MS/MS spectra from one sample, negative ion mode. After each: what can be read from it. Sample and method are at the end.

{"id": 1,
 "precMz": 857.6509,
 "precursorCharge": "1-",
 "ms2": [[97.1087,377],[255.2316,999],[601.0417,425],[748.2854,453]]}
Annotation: Tentative composition C52H89O9-. Some main peaks are unassigned, so the spectrum may be mixed. Observed at 23.2 min. CE 21.5.

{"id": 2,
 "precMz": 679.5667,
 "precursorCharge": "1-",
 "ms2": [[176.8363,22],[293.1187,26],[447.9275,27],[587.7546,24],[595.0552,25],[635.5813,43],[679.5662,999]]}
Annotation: Reads as inorganic or metal-containing ion. Observed at 22.9 min. CE 21.5.

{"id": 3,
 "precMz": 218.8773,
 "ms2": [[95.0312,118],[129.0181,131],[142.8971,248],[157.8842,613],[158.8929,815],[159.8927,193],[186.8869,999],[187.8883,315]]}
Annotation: Reads as inorganic or metal-containing ion. Observed at 23.3 min. CE 21.5.

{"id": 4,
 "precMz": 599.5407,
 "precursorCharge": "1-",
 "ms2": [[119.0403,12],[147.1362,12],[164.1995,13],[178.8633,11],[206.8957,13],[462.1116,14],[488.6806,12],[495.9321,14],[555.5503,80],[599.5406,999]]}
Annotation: Reads as inorganic or metal-containing ion. Observed at 23.0 min. CE 21.5.

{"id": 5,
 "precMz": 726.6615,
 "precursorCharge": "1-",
 "ms2": [[680.6566,999,"C43H86NO4- (CH2O2 lost)"]]}
Annotation: Composition C44H88NO6-; not identified further. Likely class: Sphingolipids. This scan alone may not settle the call. Observed at 23.2 min. CE 21.5.

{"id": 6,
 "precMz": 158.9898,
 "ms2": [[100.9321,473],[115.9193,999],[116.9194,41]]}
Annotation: Reads as inorganic or metal-containing ion. The spectrum may be mixed. Observed at 23.3 min. CE 21.5.

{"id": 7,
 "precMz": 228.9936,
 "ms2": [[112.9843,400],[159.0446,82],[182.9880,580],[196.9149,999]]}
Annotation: Reads as inorganic or metal-containing ion. This scan alone may not settle the call. The spectrum may be mixed. Observed at 22.9 min. CE 21.5.

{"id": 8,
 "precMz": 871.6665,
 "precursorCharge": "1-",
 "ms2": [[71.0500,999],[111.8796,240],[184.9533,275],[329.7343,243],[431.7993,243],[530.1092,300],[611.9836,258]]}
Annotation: Tentative composition C53H91O9-. This scan alone may not settle the call. Observed at 23.0 min. CE 21.5.

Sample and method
Species: Solanum lycopersicum
Instrument: Thermo Q Exactive Plus Orbitrap
Preparation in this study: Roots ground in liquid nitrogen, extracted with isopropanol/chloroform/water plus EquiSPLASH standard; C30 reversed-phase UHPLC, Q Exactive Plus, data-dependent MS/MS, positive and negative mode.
Sample metadata: treatment: hypoxia (48 h waterlogging); extract: isopropanol/chloroform/methanol lipid extraction; material: roots; method: C30 reversed phase, negative mode; strain: Moneymaker
Study: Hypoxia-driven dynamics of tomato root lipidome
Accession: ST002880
